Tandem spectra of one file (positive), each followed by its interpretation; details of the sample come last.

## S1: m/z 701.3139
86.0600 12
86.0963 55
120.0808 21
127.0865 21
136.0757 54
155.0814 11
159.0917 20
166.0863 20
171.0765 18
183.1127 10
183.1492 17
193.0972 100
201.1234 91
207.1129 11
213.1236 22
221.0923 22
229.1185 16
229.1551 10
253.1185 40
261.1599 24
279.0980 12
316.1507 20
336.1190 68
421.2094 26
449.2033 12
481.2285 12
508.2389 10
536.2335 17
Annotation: Candidate ion formulas, none certain: C42H42FN4O5+, score 0.44. Small ions: 171.0765 C7H11N2O3+, 159.0917 C10H11N2+, 136.0757 C8H10NO+, 120.0808 C8H10N+, 86.0963 C5H12N+, 86.0600 C4H8NO+. RT = 277 s

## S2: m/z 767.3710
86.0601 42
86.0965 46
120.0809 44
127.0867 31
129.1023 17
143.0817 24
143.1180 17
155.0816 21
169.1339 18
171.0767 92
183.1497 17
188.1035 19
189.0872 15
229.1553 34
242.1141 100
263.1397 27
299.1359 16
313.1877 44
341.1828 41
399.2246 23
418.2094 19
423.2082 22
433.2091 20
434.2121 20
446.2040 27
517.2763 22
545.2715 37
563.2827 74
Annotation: Small ions: 171.0767 C7H11N2O3+, 169.1339 C9H17N2O+, 143.1180 C7H15N2O+, 143.0817 C6H11N2O2+, 129.1023 C6H13N2O+, 120.0809 C8H10N+, 86.0965 C5H12N+, 86.0601 C4H8NO+. RT = 278 s

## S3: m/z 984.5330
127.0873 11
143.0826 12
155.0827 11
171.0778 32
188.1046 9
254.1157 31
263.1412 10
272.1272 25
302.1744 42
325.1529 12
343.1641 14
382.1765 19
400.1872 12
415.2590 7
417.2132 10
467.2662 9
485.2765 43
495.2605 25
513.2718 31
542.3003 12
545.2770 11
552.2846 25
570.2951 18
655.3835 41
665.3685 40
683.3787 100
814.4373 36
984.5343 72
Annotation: Not annotated. RT = 279 s

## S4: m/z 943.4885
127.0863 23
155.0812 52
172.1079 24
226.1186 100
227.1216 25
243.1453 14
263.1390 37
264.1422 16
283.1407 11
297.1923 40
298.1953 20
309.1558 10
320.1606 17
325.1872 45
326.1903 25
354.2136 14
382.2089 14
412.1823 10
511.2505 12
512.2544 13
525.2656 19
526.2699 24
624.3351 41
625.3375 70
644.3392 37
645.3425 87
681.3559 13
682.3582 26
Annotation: Small ions: 172.1079 C7H14N3O2+. RT = 279 s

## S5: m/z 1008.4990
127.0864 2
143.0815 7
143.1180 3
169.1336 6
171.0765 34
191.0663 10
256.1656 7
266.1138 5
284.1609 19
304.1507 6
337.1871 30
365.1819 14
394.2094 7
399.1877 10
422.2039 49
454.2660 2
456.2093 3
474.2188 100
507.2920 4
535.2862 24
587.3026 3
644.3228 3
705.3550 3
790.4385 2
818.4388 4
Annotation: Small ions: 171.0765 C7H11N2O3+, 169.1336 C9H17N2O+, 143.0815 C6H11N2O2+. RT = 279 s

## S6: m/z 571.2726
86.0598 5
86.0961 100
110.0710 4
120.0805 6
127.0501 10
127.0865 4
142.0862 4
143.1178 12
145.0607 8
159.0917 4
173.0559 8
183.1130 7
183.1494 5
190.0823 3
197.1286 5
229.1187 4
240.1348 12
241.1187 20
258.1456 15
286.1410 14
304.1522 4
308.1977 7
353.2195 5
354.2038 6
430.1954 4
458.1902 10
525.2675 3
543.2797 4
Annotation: Candidate ion formulas, none certain: C24H39N6O10+, score 0.19. Small ions: 173.0559 C6H9N2O4+, 145.0607 C5H9N2O3+, 143.1178 C7H15N2O+, 127.0501 C5H7N2O2+, 120.0805 C8H10N+, 86.0961 C5H12N+, 86.0598 C4H8NO+. RT = 280 s

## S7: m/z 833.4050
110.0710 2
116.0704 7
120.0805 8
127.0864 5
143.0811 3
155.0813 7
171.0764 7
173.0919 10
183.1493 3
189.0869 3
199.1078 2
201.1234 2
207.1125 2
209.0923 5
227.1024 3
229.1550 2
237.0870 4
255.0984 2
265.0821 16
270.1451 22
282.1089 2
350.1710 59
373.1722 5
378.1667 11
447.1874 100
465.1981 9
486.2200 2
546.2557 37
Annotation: Small ions: 173.0919 C7H13N2O3+, 171.0764 C7H11N2O3+, 120.0805 C8H10N+, 116.0704 C5H10NO2+. RT = 280 s

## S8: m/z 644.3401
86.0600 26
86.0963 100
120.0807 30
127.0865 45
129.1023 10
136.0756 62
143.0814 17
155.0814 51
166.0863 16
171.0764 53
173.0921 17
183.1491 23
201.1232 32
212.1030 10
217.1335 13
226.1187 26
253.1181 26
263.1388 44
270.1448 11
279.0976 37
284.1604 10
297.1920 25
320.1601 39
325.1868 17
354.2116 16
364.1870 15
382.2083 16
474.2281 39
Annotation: Best ion formula, uncertain: C31H46N7O8+. Another ion of the same compound would help confirm this. RT = 280 s.
Peak formulas, by exact mass: 382.2083 C17H28N5O5+ | 354.2116 C15H32NO8+ | 320.1601 C16H22N3O4+ | 284.1604 C13H22N3O4+ | 279.0976 C13H15N2O5+ | 270.1448 C12H20N3O4+ | 263.1388 C14H19N2O3+ | 253.1181 C12H17N2O4+ | 226.1187 C10H16N3O3+ | 217.1335 C13H17N2O+ | 212.1030 C9H14N3O3+ | 201.1232 C9H17N2O3+ | 183.1491 C10H19N2O+ | 173.0921 C7H13N2O3+ | 171.0764 C7H11N2O3+ | 166.0863 C9H12NO2+ | 143.0814 C6H11N2O2+ | 136.0756 C8H10NO+ | 129.1023 C6H13N2O+ | 120.0807 C8H10N+ | 86.0963 C5H12N+ | 86.0600 C4H8NO+

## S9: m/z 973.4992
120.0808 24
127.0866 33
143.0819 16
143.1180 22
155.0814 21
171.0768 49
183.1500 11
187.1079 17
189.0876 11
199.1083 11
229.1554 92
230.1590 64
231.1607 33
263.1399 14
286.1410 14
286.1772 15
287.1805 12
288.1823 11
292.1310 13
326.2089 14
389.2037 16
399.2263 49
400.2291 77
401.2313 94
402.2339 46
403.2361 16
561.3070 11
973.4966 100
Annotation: Small ions: 171.0768 C7H11N2O3+, 143.1180 C7H15N2O+, 143.0819 C6H11N2O2+, 120.0808 C8H10N+. RT = 280 s

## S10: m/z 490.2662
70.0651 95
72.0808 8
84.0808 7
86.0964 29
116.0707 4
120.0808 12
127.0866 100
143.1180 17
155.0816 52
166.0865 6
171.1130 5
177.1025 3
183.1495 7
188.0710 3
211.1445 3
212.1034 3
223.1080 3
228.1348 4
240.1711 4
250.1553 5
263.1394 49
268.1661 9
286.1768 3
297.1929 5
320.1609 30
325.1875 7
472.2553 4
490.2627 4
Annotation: [M+H]+ of C24H35N5O6; a weak lead is CC(C)CC(NC(=O)C1CCCN1C(=O)CN)C(=O)NCC(=O)NC(Cc1ccccc1)C(=O)O or something close to it. Class: Polypeptides. RT = 280 s.
Peak formulas, by exact mass: 490.2627 C24H36N5O6+ precursor | 325.1875 C15H25N4O4+ (C9H11NO2 lost) | 320.1609 C16H22N3O4+ (C8H14N2O2 lost) | 297.1929 C14H25N4O3+ (C10H11NO3 lost) | 268.1661 C13H22N3O3+ | 263.1394 C14H19N2O3+ | 250.1553 C13H20N3O2+ | 183.1495 C10H19N2O+ | 171.1130 C8H15N2O2+ | 166.0865 C9H12NO2+ | 143.1180 C7H15N2O+ | 120.0808 C8H10N+ | 116.0707 C5H10NO2+ | 86.0964 C5H12N+ | 84.0808 C5H10N+ | 72.0808 C4H10N+ | 70.0651 C4H8N+

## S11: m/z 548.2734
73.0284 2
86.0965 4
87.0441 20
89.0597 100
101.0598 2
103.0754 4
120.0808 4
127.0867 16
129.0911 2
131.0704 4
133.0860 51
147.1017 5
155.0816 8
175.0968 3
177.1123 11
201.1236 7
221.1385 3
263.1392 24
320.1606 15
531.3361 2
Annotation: C26H38N5O8+; most likely C26H37N5O8 as [M+H]+. No structure assigned. A better scan would help confirm this. RT = 281 s.
Peak formulas, by exact mass: 320.1606 C16H22N3O4+ | 263.1392 C14H19N2O3+ | 201.1236 C9H17N2O3+ | 177.1123 C8H17O4+ | 147.1017 C7H15O3+ | 133.0860 C6H13O3+ | 131.0704 C6H11O3+ | 103.0754 C5H11O2+ | 89.0597 C4H9O2+ | 87.0441 C4H7O2+

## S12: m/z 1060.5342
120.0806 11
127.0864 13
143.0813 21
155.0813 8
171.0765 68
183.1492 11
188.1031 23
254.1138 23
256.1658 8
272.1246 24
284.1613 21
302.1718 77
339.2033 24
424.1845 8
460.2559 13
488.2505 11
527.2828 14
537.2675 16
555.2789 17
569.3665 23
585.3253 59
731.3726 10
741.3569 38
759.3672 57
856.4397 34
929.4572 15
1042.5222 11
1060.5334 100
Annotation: Neutral losses: H2O to 1042.5222. Small ions: 171.0765 C7H11N2O3+, 143.0813 C6H11N2O2+, 120.0806 C8H10N+. RT = 281 s

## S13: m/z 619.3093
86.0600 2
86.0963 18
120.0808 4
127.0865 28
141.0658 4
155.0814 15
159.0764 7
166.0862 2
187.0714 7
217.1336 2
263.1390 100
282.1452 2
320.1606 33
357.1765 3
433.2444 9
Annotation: Best ion formula, uncertain: C29H43N6O9+. RT = 282 s.
Peak formulas, by exact mass: 320.1606 C16H22N3O4+ | 263.1390 C14H19N2O3+ | 187.0714 C7H11N2O4+ | 159.0764 C6H11N2O3+ | 141.0658 C6H9N2O2+ | 86.0963 C5H12N+

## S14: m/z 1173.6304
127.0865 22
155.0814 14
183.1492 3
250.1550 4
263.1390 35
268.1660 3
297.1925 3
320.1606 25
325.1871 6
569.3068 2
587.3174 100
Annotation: Ion formula C58H85N12O14+; adduct and structure open. Another ion of the same compound would help confirm this. Some main peaks are unassigned, so the spectrum may be mixed. RT = 283 s

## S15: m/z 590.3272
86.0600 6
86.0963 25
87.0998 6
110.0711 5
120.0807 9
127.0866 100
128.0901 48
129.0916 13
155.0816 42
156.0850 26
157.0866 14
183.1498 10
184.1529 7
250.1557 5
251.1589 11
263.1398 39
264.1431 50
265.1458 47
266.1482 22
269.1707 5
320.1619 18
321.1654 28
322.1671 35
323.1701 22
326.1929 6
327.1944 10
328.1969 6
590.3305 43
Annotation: Small ions: 157.0866 C8H13O3+, 120.0807 C8H10N+, 110.0711 C5H8N3+, 86.0963 C5H12N+, 86.0600 C4H8NO+. RT = 283 s

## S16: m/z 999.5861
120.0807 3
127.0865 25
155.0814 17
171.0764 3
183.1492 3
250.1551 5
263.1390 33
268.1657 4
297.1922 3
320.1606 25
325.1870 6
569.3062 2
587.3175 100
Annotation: Unknown. RT = 283 s

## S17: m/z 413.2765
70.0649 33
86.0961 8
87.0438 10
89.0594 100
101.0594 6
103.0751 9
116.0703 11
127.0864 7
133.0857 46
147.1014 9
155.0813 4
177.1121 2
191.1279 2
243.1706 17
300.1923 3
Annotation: Candidate ion formulas, none certain: C20H37N4O5+, score 0.38. Small ions: 116.0703 C5H10NO2+, 89.0594 C4H9O2+, 87.0438 C4H7O2+, 86.0961 C5H12N+, 70.0649 C4H8N+. RT = 283 s

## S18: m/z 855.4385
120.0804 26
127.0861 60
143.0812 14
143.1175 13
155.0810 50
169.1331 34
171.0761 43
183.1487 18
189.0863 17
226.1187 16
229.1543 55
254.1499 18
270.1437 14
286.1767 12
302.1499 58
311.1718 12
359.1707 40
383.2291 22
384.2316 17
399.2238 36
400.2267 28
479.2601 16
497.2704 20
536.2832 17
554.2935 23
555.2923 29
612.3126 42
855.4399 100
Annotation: Small ions: 171.0761 C7H11N2O3+, 143.0812 C6H11N2O2+, 120.0804 C8H10N+. RT = 283 s

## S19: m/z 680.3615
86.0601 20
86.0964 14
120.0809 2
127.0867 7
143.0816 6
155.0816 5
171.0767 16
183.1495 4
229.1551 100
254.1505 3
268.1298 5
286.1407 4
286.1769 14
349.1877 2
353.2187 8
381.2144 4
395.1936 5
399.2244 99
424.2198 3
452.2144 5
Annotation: Small ions: 171.0767 C7H11N2O3+, 143.0816 C6H11N2O2+, 86.0964 C5H12N+, 86.0601 C4H8NO+. RT = 284 s

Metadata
Organism: Burkholderia
MS platform: Orbitrap ID-X
Medium: 2S4G
Method: Orbitrap ID-X LC-MS/MS
Extract: XAD resin
Title: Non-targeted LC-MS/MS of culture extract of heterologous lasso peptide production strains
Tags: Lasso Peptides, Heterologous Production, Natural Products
